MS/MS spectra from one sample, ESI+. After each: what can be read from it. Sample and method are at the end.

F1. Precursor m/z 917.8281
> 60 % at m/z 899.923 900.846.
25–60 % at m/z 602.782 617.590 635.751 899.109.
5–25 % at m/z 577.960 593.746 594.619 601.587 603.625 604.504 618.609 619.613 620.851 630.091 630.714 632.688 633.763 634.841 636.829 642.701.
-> Tentative composition C57H109N2O6+. Another ion of the same compound would help confirm this. RT = 28.2 min

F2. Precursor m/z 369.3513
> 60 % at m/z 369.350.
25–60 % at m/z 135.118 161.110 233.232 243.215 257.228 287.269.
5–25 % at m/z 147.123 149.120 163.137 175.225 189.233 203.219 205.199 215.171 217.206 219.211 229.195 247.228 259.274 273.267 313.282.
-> Tentative composition C27H45+. This scan alone may not settle the call. Much of the strong signal is not assigned to this ion. RT = 28.3 min

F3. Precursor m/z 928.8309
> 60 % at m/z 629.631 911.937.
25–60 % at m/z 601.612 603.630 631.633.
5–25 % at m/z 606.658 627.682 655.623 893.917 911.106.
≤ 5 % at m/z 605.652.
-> Ion formula C59H110NO6+; adduct and structure open. This scan alone may not settle the call. RT = 28.3 min

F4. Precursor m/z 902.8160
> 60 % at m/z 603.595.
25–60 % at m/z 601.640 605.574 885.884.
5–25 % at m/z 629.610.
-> Tentative composition C57H108NO6+. (p = 0.79). RT = 28.4 min.
Fragment ions: m/z 629.610 C39H81O5+

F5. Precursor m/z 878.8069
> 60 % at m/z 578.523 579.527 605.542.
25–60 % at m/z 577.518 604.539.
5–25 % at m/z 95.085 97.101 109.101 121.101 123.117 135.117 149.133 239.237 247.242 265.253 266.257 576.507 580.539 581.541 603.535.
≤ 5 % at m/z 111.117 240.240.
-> Tentative composition C55H106NO6+. What was isolated is the M+2 isotope of that ion. RT = 28.4 min

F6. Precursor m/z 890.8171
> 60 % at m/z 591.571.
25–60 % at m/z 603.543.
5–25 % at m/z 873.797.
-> Tentative composition C56H108NO6+. This scan alone may not settle the call. (p = 0.80). RT = 28.4 min.
Fragment ions: m/z 591.571 C39H75O3+

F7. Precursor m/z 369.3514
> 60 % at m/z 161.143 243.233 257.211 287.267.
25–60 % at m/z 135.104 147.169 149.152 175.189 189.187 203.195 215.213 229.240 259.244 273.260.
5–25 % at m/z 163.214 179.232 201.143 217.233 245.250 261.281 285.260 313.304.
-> Ion formula C27H45+; adduct and structure open. This scan alone may not settle the call. Much of the strong signal is not assigned to this ion. RT = 28.5 min

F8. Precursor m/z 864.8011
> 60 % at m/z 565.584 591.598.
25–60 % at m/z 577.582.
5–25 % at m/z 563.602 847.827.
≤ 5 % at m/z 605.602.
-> Ion formula C54H106NO6+; adduct and structure open. This scan alone may not settle the call. (p = 0.97). RT = 28.5 min

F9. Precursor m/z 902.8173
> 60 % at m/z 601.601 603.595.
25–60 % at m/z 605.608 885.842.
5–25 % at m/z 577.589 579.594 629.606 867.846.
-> Tentative composition C57H108NO6+. RT = 28.5 min

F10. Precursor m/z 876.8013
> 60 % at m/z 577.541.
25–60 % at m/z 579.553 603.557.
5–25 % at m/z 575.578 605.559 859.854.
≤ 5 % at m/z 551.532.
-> Tentative composition C55H106NO6+. (p = 0.80). RT = 28.5 min.
Fragment ions: m/z 603.557 C36H75O6+ | m/z 575.578 C39H75O2+

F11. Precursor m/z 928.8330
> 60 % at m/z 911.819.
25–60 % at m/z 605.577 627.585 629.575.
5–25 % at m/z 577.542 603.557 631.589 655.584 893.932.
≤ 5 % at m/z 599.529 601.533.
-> Tentative composition C59H110NO6+. RT = 28.5 min

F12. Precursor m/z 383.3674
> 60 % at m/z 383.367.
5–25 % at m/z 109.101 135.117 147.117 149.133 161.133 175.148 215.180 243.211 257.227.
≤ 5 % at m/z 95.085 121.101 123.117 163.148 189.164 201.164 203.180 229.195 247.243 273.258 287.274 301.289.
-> Ion formula C28H47+; adduct and structure open. (p = 1.00). RT = 28.5 min.
Fragment ions: m/z 383.367 C28H47+ precursor | m/z 301.289 C22H37+ (loss of C6H10) | m/z 287.274 C21H35+ (loss of C7H12) | m/z 273.258 C20H33+ | m/z 257.227 C19H29+ | m/z 247.243 C18H31+ | m/z 243.211 C18H27+ | m/z 229.195 C17H25+ | m/z 215.180 C16H23+ | m/z 203.180 C15H23+ | m/z 201.164 C15H21+ | m/z 189.164 C14H21+ | m/z 175.148 C13H19+ | m/z 163.148 C12H19+ | m/z 161.133 C12H17+ | m/z 149.133 C11H17+ | m/z 147.117 C11H15+ | m/z 135.117 C10H15+ | m/z 123.117 C9H15+ | m/z 121.101 C9H13+ | m/z 109.101 C8H13+ | m/z 95.085 C7H11+
Chance of each structure: 30% Campesterol, CC(C)C(C)CCC(C)C1CCC2C3CC=C4CC(O)CCC4(C)C3CCC12C as [M+H-H2O]+ | 4% 6alpha-hydroxycampestanol, CC(C)C(C)CCC(C)C1CCC2C3CC(O)C4CC(O)CCC4(C)C3CCC12C as [M+H-2H2O]+ | 66% other

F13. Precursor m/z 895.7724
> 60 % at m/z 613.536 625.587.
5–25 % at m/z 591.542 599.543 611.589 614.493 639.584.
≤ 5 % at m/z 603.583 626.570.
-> Ion formula C56H104NaO6+; adduct and structure open. This scan alone may not settle the call. RT = 28.5 min

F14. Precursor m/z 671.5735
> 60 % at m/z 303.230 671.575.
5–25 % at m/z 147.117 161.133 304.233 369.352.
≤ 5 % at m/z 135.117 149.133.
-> Tentatively the lipid CE 18:2 (C45H76O2, [M+Na]+). (p = 0.57). RT = 28.6 min.
Fragment ions: m/z 671.575 C45H76NaO2+ precursor | m/z 369.352 C27H45+ | m/z 303.230 C18H32NaO2+ | m/z 161.133 C12H17+ | m/z 149.133 C11H17+ | m/z 147.117 C11H15+ | m/z 135.117 C10H15+

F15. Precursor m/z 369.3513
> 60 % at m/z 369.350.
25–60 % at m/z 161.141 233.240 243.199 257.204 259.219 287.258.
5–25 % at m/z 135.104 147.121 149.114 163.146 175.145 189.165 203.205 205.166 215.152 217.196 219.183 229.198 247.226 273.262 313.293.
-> Ion formula C27H45+; adduct and structure open. This scan alone may not settle the call. Much of the strong signal is not assigned to this ion. RT = 28.6 min

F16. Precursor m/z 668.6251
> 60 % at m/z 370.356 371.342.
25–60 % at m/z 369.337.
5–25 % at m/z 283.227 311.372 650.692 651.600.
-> Tentative composition C45H80NO2+. What was isolated is the M+2 isotope of that ion. RT = 28.6 min

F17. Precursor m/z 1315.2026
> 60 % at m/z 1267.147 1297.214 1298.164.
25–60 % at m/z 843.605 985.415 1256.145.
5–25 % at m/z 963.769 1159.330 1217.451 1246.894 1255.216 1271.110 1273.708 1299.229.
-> Ion formula C90H156NO4+; adduct and structure open. Another ion of the same compound would help confirm this. RT = 28.6 min

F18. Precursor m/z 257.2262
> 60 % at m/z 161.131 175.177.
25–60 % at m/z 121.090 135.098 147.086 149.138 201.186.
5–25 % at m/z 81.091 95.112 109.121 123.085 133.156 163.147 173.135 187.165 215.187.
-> Ion formula C19H29+; adduct and structure open. This scan alone may not settle the call. Much of the strong signal is not assigned to this ion. RT = 28.6 min

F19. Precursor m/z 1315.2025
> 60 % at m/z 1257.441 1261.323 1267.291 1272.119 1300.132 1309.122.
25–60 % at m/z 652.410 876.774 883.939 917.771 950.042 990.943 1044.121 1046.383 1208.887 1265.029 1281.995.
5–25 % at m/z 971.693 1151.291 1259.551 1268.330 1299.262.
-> Tentative composition C90H156NO4+. Another ion of the same compound would help confirm this. Much of the strong signal is not assigned to this ion. RT = 28.6 min

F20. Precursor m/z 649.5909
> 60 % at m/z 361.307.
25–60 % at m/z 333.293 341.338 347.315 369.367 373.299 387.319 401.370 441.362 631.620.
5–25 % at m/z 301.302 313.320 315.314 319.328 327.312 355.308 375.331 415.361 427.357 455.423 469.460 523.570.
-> Tentative composition C45H77O2+. This scan alone may not settle the call. Much of the strong signal is not assigned to this ion. RT = 28.7 min

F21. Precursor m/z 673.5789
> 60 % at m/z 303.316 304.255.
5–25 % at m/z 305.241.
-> Tentative composition C45H76NaO2+. What was isolated is the M+2 isotope of that ion. RT = 28.7 min

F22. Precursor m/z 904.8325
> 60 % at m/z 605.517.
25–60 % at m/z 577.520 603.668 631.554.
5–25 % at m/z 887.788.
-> Ion formula C57H110NO6+; adduct and structure open. Class: Glycerolipids. This scan alone may not settle the call. (p = 0.95). RT = 28.8 min.
Fragment ions: m/z 631.554 C40H73NO4+• | m/z 605.517 C38H69O5+ | m/z 577.520 C37H69O4+

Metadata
Source: Homo sapiens
Instrument: LTQ Velos ETD
This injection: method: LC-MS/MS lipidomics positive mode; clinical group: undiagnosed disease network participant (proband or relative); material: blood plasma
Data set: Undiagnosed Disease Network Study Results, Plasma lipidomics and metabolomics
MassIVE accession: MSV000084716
